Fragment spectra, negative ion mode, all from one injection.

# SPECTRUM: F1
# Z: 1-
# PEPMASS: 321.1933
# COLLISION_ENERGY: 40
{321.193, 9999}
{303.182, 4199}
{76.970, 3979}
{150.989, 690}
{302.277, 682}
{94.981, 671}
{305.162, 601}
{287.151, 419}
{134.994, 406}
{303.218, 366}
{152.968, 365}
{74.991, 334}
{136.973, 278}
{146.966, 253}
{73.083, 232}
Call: Mass differences fit H2O to 303.182. Ranked ion formulas (unconfirmed): C16H33O2S2-, score 0.10. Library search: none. tR 15.0 min.

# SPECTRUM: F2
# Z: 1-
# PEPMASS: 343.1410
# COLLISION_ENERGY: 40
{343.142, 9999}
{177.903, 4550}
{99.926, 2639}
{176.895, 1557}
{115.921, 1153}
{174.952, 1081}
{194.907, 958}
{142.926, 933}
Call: Reads as metal adduct ion. A better scan would help confirm this. tR 15.0 min.

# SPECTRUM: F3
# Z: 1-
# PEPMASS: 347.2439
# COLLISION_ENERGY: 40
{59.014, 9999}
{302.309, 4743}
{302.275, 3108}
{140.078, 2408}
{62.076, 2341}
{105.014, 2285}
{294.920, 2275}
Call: Best ion formula, uncertain: C18H35O6-. A better scan would help confirm this. Some main peaks are unassigned, so the spectrum may be mixed. tR 15.1 min.

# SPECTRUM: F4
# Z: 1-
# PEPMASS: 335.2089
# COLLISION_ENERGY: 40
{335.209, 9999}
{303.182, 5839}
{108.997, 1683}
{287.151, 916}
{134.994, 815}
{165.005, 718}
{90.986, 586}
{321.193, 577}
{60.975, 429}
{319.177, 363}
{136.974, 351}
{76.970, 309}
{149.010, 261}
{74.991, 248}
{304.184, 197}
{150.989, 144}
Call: Best ion formula, uncertain: C16H31O7-. Another ion of the same compound would help confirm this. tR 15.1 min.
Peaks: m/z 134.994 C3H3O6- | m/z 136.974 C2HO7- | m/z 149.010 C4H5O6- | m/z 165.005 C4H5O7- | m/z 287.151 C14H23O6- loss of C2H8O | m/z 303.182 C15H27O6- loss of CH4O | m/z 319.177 C15H27O7- loss of CH4 | m/z 321.193 C15H29O7- loss of CH2 | m/z 335.209 C16H31O7- (precursor)

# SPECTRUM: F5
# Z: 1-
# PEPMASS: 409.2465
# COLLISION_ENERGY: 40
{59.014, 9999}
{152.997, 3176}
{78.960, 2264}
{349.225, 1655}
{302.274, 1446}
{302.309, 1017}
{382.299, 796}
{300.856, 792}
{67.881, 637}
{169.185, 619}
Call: Mass differences fit C2H4O2 to 349.225. Formula: undetermined. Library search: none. tR 15.1 min.

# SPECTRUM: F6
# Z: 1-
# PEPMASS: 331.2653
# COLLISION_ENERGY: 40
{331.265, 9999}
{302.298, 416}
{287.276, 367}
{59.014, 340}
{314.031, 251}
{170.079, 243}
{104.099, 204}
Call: Best ion formula, uncertain: C22H35O2-. tR 15.1 min.

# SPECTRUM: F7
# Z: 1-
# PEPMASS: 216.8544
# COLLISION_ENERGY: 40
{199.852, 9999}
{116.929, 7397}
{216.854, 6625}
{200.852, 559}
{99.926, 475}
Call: Reads as inorganic or metal-containing ion. tR 15.1 min.

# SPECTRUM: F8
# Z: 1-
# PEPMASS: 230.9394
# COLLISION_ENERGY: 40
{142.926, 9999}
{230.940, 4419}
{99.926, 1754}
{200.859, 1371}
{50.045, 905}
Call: Reads as inorganic or metal-containing ion. The spectrum may be mixed. tR 15.1 min.

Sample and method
Sample origin: Mus musculus
MS platform: Thermo Q Exactive HF hybrid Orbitrap
Sample: genotype: Shank3b knockout; material: anterior cingulate cortex; sample source: Anterior Cingulate Cortex; treatment: KO; chromatography: Reversed phase; Thermo Hypersil GOLD aQ (100 x 2.1mm,1.9um)
Dataset: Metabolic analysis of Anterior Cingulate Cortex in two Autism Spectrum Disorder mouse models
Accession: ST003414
